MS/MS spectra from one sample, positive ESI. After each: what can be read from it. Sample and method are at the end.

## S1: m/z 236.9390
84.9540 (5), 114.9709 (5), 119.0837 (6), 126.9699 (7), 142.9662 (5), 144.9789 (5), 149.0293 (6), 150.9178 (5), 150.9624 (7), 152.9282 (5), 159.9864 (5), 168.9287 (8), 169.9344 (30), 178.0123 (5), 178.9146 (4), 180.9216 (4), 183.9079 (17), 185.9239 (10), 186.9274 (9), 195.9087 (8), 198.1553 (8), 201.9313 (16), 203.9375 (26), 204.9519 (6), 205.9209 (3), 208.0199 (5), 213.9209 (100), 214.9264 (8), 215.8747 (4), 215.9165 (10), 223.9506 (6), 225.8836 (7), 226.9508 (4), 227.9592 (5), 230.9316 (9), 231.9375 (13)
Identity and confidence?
Likely inorganic or metal-containing ion. A better scan would help confirm this. (p = 0.78). RT = 10.7 min

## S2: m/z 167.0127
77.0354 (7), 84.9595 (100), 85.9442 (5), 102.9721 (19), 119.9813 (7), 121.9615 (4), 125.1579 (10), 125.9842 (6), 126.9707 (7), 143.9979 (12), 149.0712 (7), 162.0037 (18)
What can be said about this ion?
Likely inorganic or metal-containing ion. (p = 0.80). RT = 10.8 min

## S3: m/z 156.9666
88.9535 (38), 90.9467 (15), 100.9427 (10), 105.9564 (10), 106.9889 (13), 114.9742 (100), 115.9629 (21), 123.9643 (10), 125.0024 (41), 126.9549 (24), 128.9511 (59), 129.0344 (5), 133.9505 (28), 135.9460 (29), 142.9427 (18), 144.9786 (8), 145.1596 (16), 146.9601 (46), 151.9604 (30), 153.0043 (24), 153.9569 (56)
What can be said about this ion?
Likely inorganic or metal-containing ion. (p = 0.80). RT = 10.8 min

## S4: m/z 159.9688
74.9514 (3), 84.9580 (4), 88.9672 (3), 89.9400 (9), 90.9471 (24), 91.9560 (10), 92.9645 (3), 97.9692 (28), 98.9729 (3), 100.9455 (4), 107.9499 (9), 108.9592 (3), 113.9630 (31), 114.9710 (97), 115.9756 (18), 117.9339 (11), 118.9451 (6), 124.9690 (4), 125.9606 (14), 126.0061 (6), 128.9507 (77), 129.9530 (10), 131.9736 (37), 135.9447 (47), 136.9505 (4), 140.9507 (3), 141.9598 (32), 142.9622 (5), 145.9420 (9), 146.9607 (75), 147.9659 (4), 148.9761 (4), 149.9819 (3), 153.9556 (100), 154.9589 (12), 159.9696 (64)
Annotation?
Likely inorganic or metal-containing ion. (p = 0.80). RT = 10.8 min

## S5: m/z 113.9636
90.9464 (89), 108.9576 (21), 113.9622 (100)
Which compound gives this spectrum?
Probably not a sample metabolite as such: iron adduct ion, FeC2H4NO+. A better scan would help confirm this. (p = 0.94). RT = 10.8 min

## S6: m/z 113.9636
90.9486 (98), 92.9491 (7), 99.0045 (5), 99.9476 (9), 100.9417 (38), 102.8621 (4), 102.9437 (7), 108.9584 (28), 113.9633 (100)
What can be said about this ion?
Likely inorganic or metal-containing ion. (p = 0.80). RT = 10.8 min

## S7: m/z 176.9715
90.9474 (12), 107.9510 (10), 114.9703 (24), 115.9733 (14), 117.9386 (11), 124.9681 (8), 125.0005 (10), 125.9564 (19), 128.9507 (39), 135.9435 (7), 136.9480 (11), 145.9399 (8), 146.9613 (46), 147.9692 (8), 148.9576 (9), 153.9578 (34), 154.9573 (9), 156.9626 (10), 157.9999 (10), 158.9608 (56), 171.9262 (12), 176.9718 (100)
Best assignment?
Likely inorganic or metal-containing ion. (p = 0.80). RT = 10.9 min

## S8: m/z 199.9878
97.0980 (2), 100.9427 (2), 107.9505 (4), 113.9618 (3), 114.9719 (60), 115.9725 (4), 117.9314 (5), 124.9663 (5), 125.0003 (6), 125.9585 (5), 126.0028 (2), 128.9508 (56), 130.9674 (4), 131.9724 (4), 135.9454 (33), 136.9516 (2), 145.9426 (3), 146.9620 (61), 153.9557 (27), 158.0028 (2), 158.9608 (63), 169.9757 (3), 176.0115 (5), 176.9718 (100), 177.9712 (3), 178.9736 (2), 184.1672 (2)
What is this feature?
Likely inorganic or metal-containing ion. (p = 0.80). RT = 10.9 min

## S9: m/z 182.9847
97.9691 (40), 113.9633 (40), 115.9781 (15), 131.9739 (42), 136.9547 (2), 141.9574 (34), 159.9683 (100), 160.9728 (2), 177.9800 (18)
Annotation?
Likely inorganic or metal-containing ion. (p = 0.80). RT = 10.9 min

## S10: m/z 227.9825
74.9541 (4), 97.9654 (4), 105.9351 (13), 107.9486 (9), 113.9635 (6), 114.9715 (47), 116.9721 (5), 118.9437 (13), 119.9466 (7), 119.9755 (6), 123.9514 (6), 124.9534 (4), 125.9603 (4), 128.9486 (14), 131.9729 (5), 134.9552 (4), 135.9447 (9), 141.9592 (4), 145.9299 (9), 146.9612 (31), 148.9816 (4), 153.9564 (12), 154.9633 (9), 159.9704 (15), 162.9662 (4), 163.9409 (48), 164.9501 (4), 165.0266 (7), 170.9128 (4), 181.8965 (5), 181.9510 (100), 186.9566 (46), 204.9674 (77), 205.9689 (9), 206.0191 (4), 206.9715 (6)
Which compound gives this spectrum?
Likely inorganic or metal-containing ion. (p = 0.80). RT = 11.0 min

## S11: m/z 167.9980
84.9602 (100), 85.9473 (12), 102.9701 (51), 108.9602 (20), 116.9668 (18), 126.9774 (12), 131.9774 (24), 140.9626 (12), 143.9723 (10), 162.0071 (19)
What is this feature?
Likely inorganic or metal-containing ion. A better scan would help confirm this. (p = 0.78). RT = 11.0 min

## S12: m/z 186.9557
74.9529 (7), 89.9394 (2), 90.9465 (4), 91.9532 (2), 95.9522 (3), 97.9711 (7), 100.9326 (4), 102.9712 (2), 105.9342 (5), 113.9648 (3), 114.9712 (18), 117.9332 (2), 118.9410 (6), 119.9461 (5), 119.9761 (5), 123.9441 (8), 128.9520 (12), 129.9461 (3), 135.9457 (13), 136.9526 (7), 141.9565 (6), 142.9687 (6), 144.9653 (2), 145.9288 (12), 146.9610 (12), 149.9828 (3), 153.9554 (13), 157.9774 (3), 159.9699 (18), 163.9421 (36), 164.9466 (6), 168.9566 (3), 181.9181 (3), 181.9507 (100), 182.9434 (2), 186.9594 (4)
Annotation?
Likely inorganic or metal-containing ion. (p = 0.80). RT = 11.1 min

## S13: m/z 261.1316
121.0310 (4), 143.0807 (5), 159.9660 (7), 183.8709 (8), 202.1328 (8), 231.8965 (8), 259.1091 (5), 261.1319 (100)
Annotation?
Best ion formula, uncertain: C10H22NaO6+. Another ion of the same compound would help confirm this. RT = 11.3 min

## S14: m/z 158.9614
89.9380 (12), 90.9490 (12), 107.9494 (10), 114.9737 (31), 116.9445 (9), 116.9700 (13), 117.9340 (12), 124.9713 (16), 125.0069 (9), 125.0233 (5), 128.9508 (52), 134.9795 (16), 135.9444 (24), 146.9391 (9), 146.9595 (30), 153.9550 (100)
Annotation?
Likely inorganic or metal-containing ion. (p = 0.80). RT = 11.3 min

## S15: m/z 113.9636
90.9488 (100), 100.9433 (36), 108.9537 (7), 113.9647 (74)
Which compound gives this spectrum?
Probably not a sample metabolite as such: iron adduct ion, FeC2H4NO+. (p = 0.96). RT = 11.4 min

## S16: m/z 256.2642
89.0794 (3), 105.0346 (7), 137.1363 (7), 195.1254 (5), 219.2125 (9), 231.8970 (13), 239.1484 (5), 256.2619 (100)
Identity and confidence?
Best ion formula, uncertain: C16H34NO+. A better scan would help confirm this. RT = 12.0 min

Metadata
Organism: Homo sapiens
Acquired on: maXis
Study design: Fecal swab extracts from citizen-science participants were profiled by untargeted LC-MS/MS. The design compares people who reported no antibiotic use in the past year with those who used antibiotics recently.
Preparation in this study: Swab heads extracted with 90% ethanol, sonicated, dried and resuspended; RP-HPLC (Kinetex C18) with Bruker Impact HD qTOF, positive ESI, data-dependent MS/MS, 13 min gradient.
Material: feces (swab extract)
Extract: 90% ethanol
Method: RP C18 LC-MS/MS positive, maXis qTOF
Data set: AMG 500 antibiotics 09222016
